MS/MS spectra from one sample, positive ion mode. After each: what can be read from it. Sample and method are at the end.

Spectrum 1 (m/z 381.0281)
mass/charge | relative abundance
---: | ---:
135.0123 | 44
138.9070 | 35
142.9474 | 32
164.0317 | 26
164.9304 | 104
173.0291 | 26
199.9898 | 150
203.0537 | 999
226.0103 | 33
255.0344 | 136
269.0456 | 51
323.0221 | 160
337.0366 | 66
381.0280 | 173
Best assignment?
Formula candidates: C11H8F3N4O8+ (score 0.22, explains 76%). Eluted at 0.2 min.

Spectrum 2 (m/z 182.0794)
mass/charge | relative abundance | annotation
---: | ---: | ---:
91.0545 | 999 | C7H7+
92.0578 | 101 | 
95.0493 | 345 | C6H7O+
103.0541 | 46 | 
107.0487 | 315 | C7H7O+
109.0652 | 52 | C7H9O+
117.0563 | 43 | 
118.0635 | 79 | 
119.0484 | 711 | 
120.0519 | 73 | 
123.0433 | 411 | C7H7O2+
136.0747 | 490 | 
137.0773 | 46 | 
147.0432 | 48 | 
What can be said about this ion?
Ion formula probably C7H13NNaO3+. May be an in-source fragment. Eluted at 0.3 min.

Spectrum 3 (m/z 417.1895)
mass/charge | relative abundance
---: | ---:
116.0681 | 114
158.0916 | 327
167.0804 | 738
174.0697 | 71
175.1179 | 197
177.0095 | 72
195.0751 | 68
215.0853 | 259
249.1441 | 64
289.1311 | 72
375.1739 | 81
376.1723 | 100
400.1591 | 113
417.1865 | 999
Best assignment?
Low-mass fragments fit 158.0916 C6H12N3O2+. Eluted at 0.5 min.

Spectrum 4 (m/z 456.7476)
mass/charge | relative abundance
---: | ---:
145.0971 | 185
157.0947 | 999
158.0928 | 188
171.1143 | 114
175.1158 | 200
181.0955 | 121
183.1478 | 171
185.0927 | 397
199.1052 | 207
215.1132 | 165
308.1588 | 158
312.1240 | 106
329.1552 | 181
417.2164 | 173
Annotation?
Low-mass fragments fit 145.0971 C6H13N2O2+. Eluted at 2.4 min.

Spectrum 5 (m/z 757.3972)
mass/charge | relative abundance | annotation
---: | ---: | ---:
112.0882 | 36 | 
237.1333 | 34 | 
377.1866 | 29 | 
408.2338 | 48 | 
601.2985 | 97 | 
614.3328 | 27 | 
625.3883 | 25 | 
643.3294 | 77 | 
660.3429 | 52 | C30H46N9O8+
739.3864 | 45 | C35H51N10O8+
740.3766 | 142 | 
741.3854 | 34 | 
754.3562 | 25 | 
757.3995 | 999 | C35H53N10O9+ (precursor)
Which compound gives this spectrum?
Ion formula probably C35H53N10O9+. A better scan would help confirm this. Eluted at 2.8 min.

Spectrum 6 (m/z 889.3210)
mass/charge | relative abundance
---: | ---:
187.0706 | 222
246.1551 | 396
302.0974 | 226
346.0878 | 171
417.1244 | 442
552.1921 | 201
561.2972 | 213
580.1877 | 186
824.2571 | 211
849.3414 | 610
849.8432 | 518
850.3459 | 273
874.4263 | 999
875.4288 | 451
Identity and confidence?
No annotation. Eluted at 2.9 min.

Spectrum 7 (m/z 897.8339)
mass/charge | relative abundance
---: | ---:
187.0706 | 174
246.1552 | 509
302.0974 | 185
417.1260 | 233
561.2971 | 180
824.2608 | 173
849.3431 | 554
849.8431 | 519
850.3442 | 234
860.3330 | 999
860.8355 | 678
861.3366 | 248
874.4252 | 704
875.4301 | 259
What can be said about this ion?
Not annotated. Eluted at 2.9 min.

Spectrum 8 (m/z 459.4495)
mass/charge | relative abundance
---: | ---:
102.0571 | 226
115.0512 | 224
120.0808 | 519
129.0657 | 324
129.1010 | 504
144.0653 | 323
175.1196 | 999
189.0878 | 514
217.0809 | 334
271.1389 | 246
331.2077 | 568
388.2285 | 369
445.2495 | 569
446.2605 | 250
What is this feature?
Low-mass fragments fit 144.0653 C6H10NO3+, 129.0657 C5H9N2O2+, 120.0808 C8H10N+. Eluted at 2.9 min.

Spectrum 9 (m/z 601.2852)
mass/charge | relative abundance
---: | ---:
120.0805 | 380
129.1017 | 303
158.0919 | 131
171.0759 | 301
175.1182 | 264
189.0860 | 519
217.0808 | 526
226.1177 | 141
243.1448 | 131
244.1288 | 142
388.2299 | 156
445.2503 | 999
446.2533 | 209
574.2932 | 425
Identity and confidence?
Low-mass fragments fit 171.0759 C7H11N2O3+, 158.0919 C6H12N3O2+, 120.0805 C8H10N+. Eluted at 2.9 min.

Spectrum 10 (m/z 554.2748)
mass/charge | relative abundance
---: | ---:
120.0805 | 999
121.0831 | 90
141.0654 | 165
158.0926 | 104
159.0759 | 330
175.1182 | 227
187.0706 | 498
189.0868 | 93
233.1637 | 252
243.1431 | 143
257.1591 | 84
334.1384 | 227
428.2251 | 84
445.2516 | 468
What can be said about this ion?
Low-mass fragments fit 159.0759 C6H11N2O3+, 141.0654 C6H9N2O2+, 120.0805 C8H10N+. Eluted at 3.0 min.

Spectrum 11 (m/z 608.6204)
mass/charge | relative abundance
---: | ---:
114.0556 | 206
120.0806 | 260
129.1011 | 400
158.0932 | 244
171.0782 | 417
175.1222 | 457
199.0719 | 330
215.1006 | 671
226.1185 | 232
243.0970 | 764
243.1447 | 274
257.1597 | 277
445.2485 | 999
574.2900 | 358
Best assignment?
Low-mass fragments fit 120.0806 C8H10N+. Eluted at 3.1 min.

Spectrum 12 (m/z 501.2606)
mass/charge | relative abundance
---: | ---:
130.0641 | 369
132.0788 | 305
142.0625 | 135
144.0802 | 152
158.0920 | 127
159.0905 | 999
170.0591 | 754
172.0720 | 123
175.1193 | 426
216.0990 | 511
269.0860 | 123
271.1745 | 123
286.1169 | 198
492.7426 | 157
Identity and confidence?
Low-mass fragments fit 159.0905 C10H11N2+, 158.0920 C6H12N3O2+, 144.0802 C10H10N+, 130.0641 C9H8N+. Eluted at 3.1 min.

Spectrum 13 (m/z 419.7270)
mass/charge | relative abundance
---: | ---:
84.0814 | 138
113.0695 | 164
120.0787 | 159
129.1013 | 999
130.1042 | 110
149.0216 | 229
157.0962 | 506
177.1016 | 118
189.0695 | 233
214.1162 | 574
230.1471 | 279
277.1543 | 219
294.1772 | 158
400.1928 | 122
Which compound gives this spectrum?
Low-mass fragments fit 84.0814 C5H10N+. Eluted at 3.2 min.

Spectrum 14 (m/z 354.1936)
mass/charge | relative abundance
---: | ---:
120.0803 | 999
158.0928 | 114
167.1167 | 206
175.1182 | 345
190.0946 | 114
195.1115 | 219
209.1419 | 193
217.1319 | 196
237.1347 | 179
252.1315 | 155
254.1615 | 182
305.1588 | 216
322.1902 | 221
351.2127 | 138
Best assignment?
Low-mass fragments fit 120.0803 C8H10N+. Eluted at 3.4 min.

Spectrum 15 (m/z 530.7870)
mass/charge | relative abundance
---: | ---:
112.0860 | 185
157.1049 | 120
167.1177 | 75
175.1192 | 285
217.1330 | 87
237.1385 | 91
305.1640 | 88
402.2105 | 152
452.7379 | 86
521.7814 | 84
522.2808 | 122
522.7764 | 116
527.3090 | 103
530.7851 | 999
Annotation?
Low-mass fragments fit 167.1177 C9H15N2O+, 112.0860 C5H10N3+. Eluted at 3.4 min.

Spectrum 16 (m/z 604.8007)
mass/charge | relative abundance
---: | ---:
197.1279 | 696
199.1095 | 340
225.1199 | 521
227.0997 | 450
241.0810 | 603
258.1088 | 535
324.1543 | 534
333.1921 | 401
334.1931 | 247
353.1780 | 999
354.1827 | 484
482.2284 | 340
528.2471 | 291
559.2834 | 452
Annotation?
Unassigned. Eluted at 3.4 min.

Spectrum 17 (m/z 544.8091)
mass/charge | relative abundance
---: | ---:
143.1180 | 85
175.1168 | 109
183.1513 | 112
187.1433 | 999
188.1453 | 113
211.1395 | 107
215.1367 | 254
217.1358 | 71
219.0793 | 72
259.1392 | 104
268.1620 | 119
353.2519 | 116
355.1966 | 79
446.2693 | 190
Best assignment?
Low-mass fragments fit 143.1180 C7H15N2O+. Eluted at 3.5 min.

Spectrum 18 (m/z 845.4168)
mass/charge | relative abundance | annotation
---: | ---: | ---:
159.0909 | 353 | C10H11N2+
286.1137 | 293 | C10H16N5O5+
316.1297 | 255 | 
399.1965 | 214 | 
430.1714 | 191 | 
556.2130 | 185 | 
584.2097 | 186 | 
601.2340 | 174 | 
697.2975 | 220 | 
698.2986 | 174 | 
714.3199 | 248 | 
715.3238 | 190 | 
828.3964 | 200 | C46H55N5NaO8+
845.4156 | 999 | C46H58N6NaO8+ (precursor)
Best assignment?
Ion formula probably C46H58N6NaO8+. Another ion of the same compound would help confirm this. Eluted at 3.5 min.

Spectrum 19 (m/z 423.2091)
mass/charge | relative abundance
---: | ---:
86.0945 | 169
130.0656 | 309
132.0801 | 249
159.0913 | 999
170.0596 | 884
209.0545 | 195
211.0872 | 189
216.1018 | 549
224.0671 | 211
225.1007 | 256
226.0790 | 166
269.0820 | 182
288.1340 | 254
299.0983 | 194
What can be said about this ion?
Low-mass fragments fit 159.0913 C10H11N2+, 132.0801 C9H10N+. Eluted at 3.6 min.

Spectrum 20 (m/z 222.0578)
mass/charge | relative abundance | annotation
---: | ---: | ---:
116.0516 | 77 | 
118.0650 | 520 | C8H8N+
128.0495 | 59 | C9H6N+
130.0654 | 71 | C9H8N+
143.0713 | 195 | 
148.0179 | 305 | 
156.0503 | 61 | 
160.0762 | 77 | C10H10NO+
162.0381 | 81 | 
168.1142 | 64 | 
176.0505 | 450 | 
177.0585 | 68 | 
204.0466 | 999 | C11H10NOS+
205.0480 | 163 | 
Annotation?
Ion formula probably C11H12NO2S+. This spectrum alone may not be enough to confirm it. Eluted at 3.6 min.

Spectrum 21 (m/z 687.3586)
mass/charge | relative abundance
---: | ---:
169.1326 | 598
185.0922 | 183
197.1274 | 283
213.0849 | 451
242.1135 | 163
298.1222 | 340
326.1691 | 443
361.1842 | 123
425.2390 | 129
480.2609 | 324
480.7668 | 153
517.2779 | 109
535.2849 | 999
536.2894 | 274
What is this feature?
No annotation. Eluted at 3.7 min.

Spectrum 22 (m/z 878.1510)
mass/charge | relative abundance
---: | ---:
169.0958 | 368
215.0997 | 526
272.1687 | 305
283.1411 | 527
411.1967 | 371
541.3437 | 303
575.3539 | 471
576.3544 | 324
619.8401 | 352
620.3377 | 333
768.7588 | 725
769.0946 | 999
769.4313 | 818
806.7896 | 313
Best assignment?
Unknown. Eluted at 3.9 min.

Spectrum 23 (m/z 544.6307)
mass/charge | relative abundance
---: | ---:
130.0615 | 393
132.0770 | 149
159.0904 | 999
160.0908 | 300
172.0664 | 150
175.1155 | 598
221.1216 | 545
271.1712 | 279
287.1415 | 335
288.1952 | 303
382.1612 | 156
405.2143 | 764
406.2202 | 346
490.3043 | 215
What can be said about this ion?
Unknown. Eluted at 4.1 min.

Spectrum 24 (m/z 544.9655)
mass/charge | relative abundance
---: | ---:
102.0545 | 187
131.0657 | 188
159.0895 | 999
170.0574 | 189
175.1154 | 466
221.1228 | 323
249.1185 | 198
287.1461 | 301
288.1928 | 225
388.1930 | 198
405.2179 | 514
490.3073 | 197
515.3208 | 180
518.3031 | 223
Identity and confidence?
Low-mass fragments fit 102.0545 C4H8NO2+. Eluted at 4.1 min.

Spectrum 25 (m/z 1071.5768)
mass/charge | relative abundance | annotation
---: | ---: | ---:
159.0906 | 266 | C10H11N2+
316.1235 | 117 | 
399.2007 | 168 | 
530.2899 | 172 | 
656.3400 | 163 | 
659.3326 | 120 | 
810.3721 | 158 | 
827.3984 | 171 | 
845.4078 | 168 | C33H57N12O14+
923.4658 | 111 | 
940.4802 | 213 | 
941.4816 | 153 | 
1054.5382 | 101 | 
1071.5767 | 999 | C50H79N12O14+ (precursor)
What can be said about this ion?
Ion formula probably C50H79N12O14+. Eluted at 4.2 min.

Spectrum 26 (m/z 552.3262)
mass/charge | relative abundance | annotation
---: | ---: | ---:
104.1092 | 114 | 
120.0801 | 163 | C8H10N+
125.0005 | 76 | 
129.1018 | 85 | 
159.0941 | 91 | 
170.0575 | 96 | C4H13NO4P+
184.0718 | 999 | 
185.0886 | 69 | 
186.1282 | 80 | C13H16N+
189.0841 | 55 | 
279.1041 | 55 | 
407.0618 | 71 | 
534.3207 | 65 | 
552.3285 | 139 | C26H51NO9P+ (precursor)
Best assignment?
Tentatively the lipid LPC 18:2;O2 (C26H50NO9P, [M+H]+). A better scan would help confirm this. Eluted at 4.7 min.

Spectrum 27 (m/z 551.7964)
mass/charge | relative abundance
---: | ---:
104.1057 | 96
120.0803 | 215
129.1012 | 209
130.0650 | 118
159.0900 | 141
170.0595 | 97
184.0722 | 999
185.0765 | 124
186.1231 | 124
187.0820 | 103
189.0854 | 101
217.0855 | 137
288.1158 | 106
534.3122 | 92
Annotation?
Low-mass fragments fit 130.0650 C9H8N+, 120.0803 C8H10N+. Eluted at 4.8 min.

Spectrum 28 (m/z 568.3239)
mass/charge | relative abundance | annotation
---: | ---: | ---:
86.0975 | 118 | 
104.1060 | 113 | C5H14NO+
110.0738 | 55 | 
129.1013 | 56 | 
184.0725 | 999 | 
222.0916 | 70 | C15H12NO+
226.0815 | 73 | 
238.0829 | 57 | C8H17NO5P+
256.0940 | 102 | C8H19NO6P+
284.1232 | 55 | 
312.1201 | 144 | C11H23NO7P+
412.2062 | 56 | 
480.2359 | 139 | C21H39NO9P+
568.3202 | 73 | C26H51NO10P+ (precursor)
Annotation?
Ion C26H51NO10P+, likely [M+H]+ of C26H50NO10P; structure open. Class: Glycerophospholipids. Eluted at 5.0 min.
Candidates for C26H50NO10P [M+H]+, with the chance of each: CCCCCC(C=CC=CCCCCCCCC(=O)OC(COO)COP(=O)([O-])OCC[N+](C)(C)C)OO (in silico): 4%; CCCCCC=CC=CC(CCCCCCCC(=O)OC(COO)COP(=O)([O-])OCC[N+](C)(C)C)OO (in silico): 4%; CCCCCC(C=CC=CCCCCCCCC(=O)OCC(COP(=O)([O-])OCC[N+](C)(C)C)OO)OO (in silico): 3%; not listed: 89%

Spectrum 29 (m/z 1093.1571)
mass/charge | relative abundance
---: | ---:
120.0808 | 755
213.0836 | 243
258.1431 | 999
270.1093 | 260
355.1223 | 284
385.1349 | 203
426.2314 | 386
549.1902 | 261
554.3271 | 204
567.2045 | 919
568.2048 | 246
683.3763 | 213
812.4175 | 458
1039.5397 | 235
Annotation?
Low-mass fragments fit 120.0808 C8H10N+. Eluted at 5.0 min.

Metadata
Organism or sample type: Mus musculus
Instrument: impact
Study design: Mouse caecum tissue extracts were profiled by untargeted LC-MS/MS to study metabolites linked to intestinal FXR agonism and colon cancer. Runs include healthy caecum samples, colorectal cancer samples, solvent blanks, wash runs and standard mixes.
Run details: material: caecum tissue; extract: methanol-water (1:1); health: colorectal cancer; method: C18 RP-UHPLC, Bruker Maxis Impact, positive ESI
Dataset: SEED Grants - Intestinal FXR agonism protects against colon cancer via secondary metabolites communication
Tags: SEED Grants, Mouse, GNPS, Metabolomics
